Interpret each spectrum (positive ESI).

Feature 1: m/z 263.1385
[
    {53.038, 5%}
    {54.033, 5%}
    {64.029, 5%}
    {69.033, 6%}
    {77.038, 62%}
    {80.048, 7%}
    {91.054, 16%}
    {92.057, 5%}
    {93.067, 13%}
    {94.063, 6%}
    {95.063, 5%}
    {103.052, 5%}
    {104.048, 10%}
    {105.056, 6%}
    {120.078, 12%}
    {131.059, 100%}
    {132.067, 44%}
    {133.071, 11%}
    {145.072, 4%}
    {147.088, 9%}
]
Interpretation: Tentatively Cc1cc2ncn(C3CC(O)C(CO)O3)c2cc1C (C14H18N2O3, [M+H]+). Eluted at 55 s.
Fragment ions: 53.038: C4H5+ | 54.033: C3H4N+ | 69.033: C4H5O+ | 77.038: C6H5+ | 80.048: C5H6N+ | 91.054: C7H7+ | 94.063: C6H8N+ | 103.052: C8H7+ | 104.048: C7H6N+ | 105.056: C4H9O3+ | 131.059: C8H7N2+
Structure candidates for C14H18N2O3 [M+H]+, most likely first: Cc1cc2ncn(C3CC(O)C(CO)O3)c2cc1C: 0.50 | Cc1cc2ncn(C3OC(CO)CC3O)c2cc1C: 0.06 | not listed: 0.44

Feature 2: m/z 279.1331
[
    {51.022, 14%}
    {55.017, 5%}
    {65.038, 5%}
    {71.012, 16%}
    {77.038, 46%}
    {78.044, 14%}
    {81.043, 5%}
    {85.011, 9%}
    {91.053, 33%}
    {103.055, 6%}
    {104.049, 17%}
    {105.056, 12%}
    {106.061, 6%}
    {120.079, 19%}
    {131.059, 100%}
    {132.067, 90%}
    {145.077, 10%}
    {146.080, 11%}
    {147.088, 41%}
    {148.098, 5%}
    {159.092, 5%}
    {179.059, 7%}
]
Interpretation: [M+H]+ of C14H18N2O4, probably alpha-ribazole, Cc1cc2ncn(C3OC(CO)C(O)C3O)c2cc1C. Eluted at 55 s.
Fragment ions: 51.022: C4H3+ | 55.017: C3H3O+ | 65.038: C5H5+ | 71.012: C3H3O2+ | 77.038: C6H5+ phenyl | 81.043: C4H5N2+ | 91.053: C7H7+ | 103.055: C8H7+ | 104.049: C7H6N+ | 105.056: C4H9O3+ | 120.079: C8H10N+ | 131.059: C8H7N2+ | 145.077: C9H9N2+ from *n1cnc2cc(C)c(C)cc21 | 146.080: C6H12NO3+ | 159.092: C10H11N2+ | 179.059: C12H7N2+
Structure candidates for C14H18N2O4 [M+H]+, most likely first: alpha-ribazole, Cc1cc2ncn(C3OC(CO)C(O)C3O)c2cc1C: 0.76 | 2-(5,6-dimethylbenzimidazol-1-yl)oxane-3,4,5-triol, Cc1cc2ncn(C3OCC(O)C(O)C3O)c2cc1C: 0.04 | not listed: 0.20

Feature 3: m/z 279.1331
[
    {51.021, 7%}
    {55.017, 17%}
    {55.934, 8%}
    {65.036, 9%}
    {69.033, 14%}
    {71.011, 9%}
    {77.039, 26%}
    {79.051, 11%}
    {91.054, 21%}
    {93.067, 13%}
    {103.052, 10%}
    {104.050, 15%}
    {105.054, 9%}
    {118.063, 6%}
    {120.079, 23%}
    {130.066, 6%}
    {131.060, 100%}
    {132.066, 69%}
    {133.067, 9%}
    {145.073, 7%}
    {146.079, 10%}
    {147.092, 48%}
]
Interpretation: [M+H]+ of C14H18N2O4, probably alpha-ribazole, Cc1cc2ncn(C3OC(CO)C(O)C3O)c2cc1C. Eluted at 54 s.
Fragment ions: 51.021: C4H3+ | 55.017: C3H3O+ | 69.033: C4H5O+ | 71.011: C3H3O2+ | 77.039: C6H5+ phenyl | 91.054: C7H7+ | 103.052: C8H7+ | 104.050: C7H6N+ | 105.054: C4H9O3+ | 120.079: C8H10N+ | 131.060: C8H7N2+ | 132.066: C5H10NO3+ | 147.092: C9H11N2+ from *n1cnc2cc(C)c(C)cc21
Structure candidates for C14H18N2O4 [M+H]+, most likely first: alpha-ribazole, Cc1cc2ncn(C3OC(CO)C(O)C3O)c2cc1C: 0.76 | 2-(5,6-dimethylbenzimidazol-1-yl)oxane-3,4,5-triol, Cc1cc2ncn(C3OCC(O)C(O)C3O)c2cc1C: 0.04 | not listed: 0.20

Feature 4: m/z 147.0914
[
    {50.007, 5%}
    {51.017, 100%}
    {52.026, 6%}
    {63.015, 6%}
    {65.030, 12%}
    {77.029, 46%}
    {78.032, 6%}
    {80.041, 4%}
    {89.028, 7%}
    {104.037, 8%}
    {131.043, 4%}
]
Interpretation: Best ion formula, uncertain: C9H11N2+. Some main peaks are unassigned, so the spectrum may be mixed. Eluted at 59 s.

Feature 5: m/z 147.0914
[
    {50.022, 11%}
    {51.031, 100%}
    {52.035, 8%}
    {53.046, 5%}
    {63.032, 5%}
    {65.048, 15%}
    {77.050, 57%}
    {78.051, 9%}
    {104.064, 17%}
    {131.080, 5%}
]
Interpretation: Best ion formula, uncertain: C9H11N2+. This ion alone may not settle the call. Some main peaks are unassigned, so the spectrum may be mixed. Eluted at 60 s.

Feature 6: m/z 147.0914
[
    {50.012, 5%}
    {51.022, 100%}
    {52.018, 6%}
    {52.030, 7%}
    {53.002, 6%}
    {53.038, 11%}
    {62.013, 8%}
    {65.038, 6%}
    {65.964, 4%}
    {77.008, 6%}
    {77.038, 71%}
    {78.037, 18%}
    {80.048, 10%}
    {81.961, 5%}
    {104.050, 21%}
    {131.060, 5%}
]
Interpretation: [M+H]+ of C9H10N2, probably Dimethylbenzimidazole, Cc1cc2nc[nH]c2cc1C. Eluted at 57 s.
Fragment ions: 51.022: C4H3+ | 52.018: C3H2N+ | 53.038: C4H5+ | 65.038: C5H5+ | 77.038: C6H5+ phenyl | 80.048: C5H6N+ | 104.050: C7H6N+ | 131.060: C8H7N2+
Structure candidates for C9H10N2 [M+H]+, most likely first: Dimethylbenzimidazole, Cc1cc2nc[nH]c2cc1C: 0.72 | not listed: 0.28

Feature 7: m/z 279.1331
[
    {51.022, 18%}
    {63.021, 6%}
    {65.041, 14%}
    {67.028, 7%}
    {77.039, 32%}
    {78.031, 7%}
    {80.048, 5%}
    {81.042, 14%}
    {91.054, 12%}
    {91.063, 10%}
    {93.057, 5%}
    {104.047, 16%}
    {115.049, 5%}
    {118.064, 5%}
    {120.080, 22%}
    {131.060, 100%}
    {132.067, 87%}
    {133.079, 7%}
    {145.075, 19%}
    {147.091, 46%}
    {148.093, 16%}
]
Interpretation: [M+H]+ of C14H18N2O4, probably alpha-ribazole, Cc1cc2ncn(C3OC(CO)C(O)C3O)c2cc1C. Eluted at 55 s.
Fragment ions: 51.022: C4H3+ | 67.028: C3H3N2+ | 77.039: C6H5+ phenyl | 80.048: C5H6N+ | 91.054: C7H7+ | 115.049: C4H7N2O2+ | 118.064: C8H8N+ | 120.080: C8H10N+ | 131.060: C8H7N2+ | 145.075: C9H9N2+ from *n1cnc2cc(C)c(C)cc21 | 147.091: C9H11N2+ from *n1cnc2cc(C)c(C)cc21
Structure candidates for C14H18N2O4 [M+H]+, most likely first: alpha-ribazole, Cc1cc2ncn(C3OC(CO)C(O)C3O)c2cc1C: 0.75 | 2-(5,6-dimethylbenzimidazol-1-yl)oxane-3,4,5-triol, Cc1cc2ncn(C3OCC(O)C(O)C3O)c2cc1C: 0.04 | not listed: 0.21

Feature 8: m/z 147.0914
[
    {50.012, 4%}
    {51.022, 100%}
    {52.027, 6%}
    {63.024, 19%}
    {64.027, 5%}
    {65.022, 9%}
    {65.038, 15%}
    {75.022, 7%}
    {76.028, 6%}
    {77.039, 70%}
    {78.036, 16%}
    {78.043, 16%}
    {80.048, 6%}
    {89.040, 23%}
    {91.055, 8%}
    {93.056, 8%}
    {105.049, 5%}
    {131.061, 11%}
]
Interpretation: [M+H]+ of C9H10N2, probably Dimethylbenzimidazole, Cc1cc2nc[nH]c2cc1C. Eluted at 56 s.
Fragment ions: 51.022: C4H3+ | 63.024: C5H3+ | 65.038: C5H5+ | 77.039: C6H5+ phenyl | 80.048: C5H6N+ | 89.040: C7H5+ | 91.055: C7H7+ | 131.061: C8H7N2+
Structure candidates for C9H10N2 [M+H]+, most likely first: Dimethylbenzimidazole, Cc1cc2nc[nH]c2cc1C: 0.71 | not listed: 0.29

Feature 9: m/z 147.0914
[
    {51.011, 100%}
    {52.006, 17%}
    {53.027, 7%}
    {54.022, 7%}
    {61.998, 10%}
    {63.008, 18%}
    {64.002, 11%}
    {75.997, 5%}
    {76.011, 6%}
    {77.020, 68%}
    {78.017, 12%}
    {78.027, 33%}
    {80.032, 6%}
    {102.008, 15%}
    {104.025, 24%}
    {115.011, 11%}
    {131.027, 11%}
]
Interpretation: Composition C9H11N2+; not identified further. This ion alone may not settle the call. Some main peaks are unassigned, so the spectrum may be mixed. Eluted at 57 s.

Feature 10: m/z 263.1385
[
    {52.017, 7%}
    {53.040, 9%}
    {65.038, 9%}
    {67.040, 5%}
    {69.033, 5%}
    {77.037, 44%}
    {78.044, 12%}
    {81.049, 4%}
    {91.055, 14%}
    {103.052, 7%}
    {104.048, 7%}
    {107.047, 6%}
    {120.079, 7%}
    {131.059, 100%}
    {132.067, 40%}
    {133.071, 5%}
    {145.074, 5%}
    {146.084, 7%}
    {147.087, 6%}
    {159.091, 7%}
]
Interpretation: Tentatively Cc1cc2ncn(C3CC(O)C(CO)O3)c2cc1C (C14H18N2O3, [M+H]+). Eluted at 56 s.
Fragment ions: 52.017: C3H2N+ | 53.040: C4H5+ | 65.038: C5H5+ | 69.033: C4H5O+ | 77.037: C6H5+ | 91.055: C7H7+ | 104.048: C7H6N+ | 107.047: C7H7O+ | 120.079: C8H10N+ | 131.059: C8H7N2+ | 132.067: C5H10NO3+ | 145.074: C9H9N2+ | 159.091: C10H11N2+
Structure candidates for C14H18N2O3 [M+H]+, most likely first: Cc1cc2ncn(C3CC(O)C(CO)O3)c2cc1C: 0.51 | Cc1cc2ncn(C3OC(CO)CC3O)c2cc1C: 0.06 | not listed: 0.43

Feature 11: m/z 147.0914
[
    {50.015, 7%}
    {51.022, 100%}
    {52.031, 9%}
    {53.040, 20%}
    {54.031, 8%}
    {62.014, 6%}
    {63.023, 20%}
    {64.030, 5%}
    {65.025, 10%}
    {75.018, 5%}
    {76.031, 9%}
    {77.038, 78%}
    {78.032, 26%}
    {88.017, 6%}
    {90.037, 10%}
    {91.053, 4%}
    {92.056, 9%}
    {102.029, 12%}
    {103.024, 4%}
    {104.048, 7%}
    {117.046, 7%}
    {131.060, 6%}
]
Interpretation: Tentatively Dimethylbenzimidazole, Cc1cc2nc[nH]c2cc1C (C9H10N2, [M+H]+). Eluted at 54 s.
Fragment ions: 51.022: C4H3+ | 53.040: C4H5+ | 63.023: C5H3+ | 77.038: C6H5+ | 78.032: C5H4N+ | 91.053: C7H7+ | 104.048: C7H6N+ | 117.046: C7H5N2+ | 131.060: C8H7N2+
Structure candidates for C9H10N2 [M+H]+, most likely first: Dimethylbenzimidazole, Cc1cc2nc[nH]c2cc1C: 0.50 | 1,3-Dimethylpyrrolo[1,2-a]pyrazine, Cc1cn2cccc2c(C)n1: 0.06 | 3,4-Dimethylpyrrolo[1,2-a]pyrazine, Cc1ncc2cccn2c1C: 0.05 | not listed: 0.39

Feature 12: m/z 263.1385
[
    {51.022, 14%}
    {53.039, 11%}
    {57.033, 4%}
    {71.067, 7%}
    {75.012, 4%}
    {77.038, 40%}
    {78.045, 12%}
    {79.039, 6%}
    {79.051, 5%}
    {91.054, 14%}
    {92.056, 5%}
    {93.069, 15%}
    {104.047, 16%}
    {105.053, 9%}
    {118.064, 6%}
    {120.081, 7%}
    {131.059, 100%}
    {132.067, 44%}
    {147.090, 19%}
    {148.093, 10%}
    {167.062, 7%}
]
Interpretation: Tentatively Cc1cc2ncn(C3CC(O)C(CO)O3)c2cc1C (C14H18N2O3, [M+H]+). Eluted at 57 s.
Fragment ions: 51.022: C4H3+ | 53.039: C4H5+ | 57.033: C3H5O+ | 77.038: C6H5+ | 79.039: C2H7O3+ | 91.054: C7H7+ | 93.069: C7H9+ | 118.064: C8H8N+ | 120.081: C8H10N+ | 131.059: C8H7N2+ | 147.090: C9H11N2+
Structure candidates for C14H18N2O3 [M+H]+, most likely first: Cc1cc2ncn(C3CC(O)C(CO)O3)c2cc1C: 0.50 | Cc1cc2ncn(C3OC(CO)CC3O)c2cc1C: 0.06 | not listed: 0.44

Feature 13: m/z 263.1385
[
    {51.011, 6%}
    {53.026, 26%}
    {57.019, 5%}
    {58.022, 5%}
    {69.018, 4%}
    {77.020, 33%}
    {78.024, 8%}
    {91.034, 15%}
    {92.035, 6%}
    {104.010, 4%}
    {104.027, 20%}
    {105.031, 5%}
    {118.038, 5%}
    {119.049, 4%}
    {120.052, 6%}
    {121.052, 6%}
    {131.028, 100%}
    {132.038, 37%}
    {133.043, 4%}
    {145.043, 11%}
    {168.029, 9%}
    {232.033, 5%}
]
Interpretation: Composition C14H19N2O3+; not identified further. This scan alone may not settle the call. Some main peaks are unassigned, so the spectrum may be mixed. Eluted at 57 s.

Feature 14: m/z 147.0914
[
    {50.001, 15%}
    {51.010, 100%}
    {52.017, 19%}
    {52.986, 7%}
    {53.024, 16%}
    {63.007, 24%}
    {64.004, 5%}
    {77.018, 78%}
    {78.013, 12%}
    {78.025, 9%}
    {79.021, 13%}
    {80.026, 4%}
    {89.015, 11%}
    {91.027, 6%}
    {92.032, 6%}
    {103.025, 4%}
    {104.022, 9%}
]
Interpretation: Composition C9H11N2+; not identified further. This ion alone may not settle the call. Some main peaks are unassigned, so the spectrum may be mixed. Eluted at 56 s.

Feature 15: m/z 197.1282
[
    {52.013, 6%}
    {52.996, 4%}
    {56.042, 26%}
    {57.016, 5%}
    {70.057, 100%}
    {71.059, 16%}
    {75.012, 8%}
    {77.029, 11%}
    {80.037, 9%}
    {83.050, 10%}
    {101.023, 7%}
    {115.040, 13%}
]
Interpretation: Best ion formula, uncertain: C10H17N2O2+. This scan alone may not settle the call. Some main peaks are unassigned, so the spectrum may be mixed. Eluted at 59 s.

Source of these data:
Organism: Antarctic bacteria
Instrument: Agilent QTOF
Treatment: lipopolysaccharide (LPS)
Medium: M2
Study: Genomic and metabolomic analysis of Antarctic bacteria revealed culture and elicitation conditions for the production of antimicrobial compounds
